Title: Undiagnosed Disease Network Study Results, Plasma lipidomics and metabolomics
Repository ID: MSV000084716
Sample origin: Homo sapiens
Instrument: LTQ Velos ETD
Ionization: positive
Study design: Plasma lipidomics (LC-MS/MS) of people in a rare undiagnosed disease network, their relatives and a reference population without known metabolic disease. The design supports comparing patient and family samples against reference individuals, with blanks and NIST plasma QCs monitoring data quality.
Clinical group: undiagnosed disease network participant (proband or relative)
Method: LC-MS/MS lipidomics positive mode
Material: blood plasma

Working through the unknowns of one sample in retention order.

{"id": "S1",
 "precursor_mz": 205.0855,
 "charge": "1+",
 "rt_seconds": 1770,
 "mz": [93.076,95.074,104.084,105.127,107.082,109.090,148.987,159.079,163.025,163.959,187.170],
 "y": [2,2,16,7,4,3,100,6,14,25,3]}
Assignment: Best ion formula, uncertain: C12H13O3+. This scan alone may not settle the call. Some main peaks are unassigned, so the spectrum may be mixed.

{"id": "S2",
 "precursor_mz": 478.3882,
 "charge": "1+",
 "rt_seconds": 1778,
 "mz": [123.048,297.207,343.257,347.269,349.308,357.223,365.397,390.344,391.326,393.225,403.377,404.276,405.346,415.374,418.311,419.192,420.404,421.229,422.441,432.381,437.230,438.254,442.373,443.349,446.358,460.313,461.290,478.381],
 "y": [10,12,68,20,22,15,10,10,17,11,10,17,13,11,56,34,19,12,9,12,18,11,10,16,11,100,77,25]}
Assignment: Best ion formula, uncertain: C29H52NO4+. Some main peaks are unassigned, so the spectrum may be mixed.

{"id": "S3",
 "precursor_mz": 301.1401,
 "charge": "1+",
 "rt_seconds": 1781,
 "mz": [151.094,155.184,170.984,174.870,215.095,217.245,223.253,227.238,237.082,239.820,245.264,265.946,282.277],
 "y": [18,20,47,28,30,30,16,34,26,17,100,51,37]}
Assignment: Best ion formula, uncertain: C16H22NaO4+. This scan alone may not settle the call.

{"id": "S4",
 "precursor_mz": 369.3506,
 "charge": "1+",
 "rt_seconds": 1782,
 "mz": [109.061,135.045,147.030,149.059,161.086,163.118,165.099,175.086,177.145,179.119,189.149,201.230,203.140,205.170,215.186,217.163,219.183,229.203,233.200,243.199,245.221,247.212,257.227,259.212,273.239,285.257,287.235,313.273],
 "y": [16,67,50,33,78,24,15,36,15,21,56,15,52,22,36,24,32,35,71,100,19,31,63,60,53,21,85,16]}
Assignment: Composition C27H45+; not identified further. This scan alone may not settle the call. Some main peaks are unassigned, so the spectrum may be mixed.

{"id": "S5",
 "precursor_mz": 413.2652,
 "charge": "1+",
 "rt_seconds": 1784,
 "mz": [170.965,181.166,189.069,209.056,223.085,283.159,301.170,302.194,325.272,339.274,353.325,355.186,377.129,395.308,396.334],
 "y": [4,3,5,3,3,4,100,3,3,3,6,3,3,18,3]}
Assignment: Best ion formula, uncertain: C24H38NaO4+. This scan alone may not settle the call. Some main peaks are unassigned, so the spectrum may be mixed.

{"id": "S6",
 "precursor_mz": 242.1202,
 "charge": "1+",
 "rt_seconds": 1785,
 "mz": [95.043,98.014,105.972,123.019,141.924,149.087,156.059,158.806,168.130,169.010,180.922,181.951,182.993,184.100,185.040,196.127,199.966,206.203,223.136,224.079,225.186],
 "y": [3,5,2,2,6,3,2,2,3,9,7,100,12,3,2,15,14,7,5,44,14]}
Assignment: Best ion formula, uncertain: C12H20NO2S+. This scan alone may not settle the call. Some main peaks are unassigned, so the spectrum may be mixed.

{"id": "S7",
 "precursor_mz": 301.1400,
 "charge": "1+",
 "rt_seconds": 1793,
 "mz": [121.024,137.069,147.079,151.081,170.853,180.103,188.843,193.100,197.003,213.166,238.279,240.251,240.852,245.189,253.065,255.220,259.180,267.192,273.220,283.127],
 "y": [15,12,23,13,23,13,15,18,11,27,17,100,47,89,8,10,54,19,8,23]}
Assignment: Best ion formula, uncertain: C16H22NaO4+. This scan alone may not settle the call.

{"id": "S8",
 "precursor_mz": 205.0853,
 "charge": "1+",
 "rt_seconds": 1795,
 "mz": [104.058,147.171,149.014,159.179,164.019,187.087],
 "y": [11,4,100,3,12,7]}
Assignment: Composition C12H13O3+; not identified further. This scan alone may not settle the call. Some main peaks are unassigned, so the spectrum may be mixed.
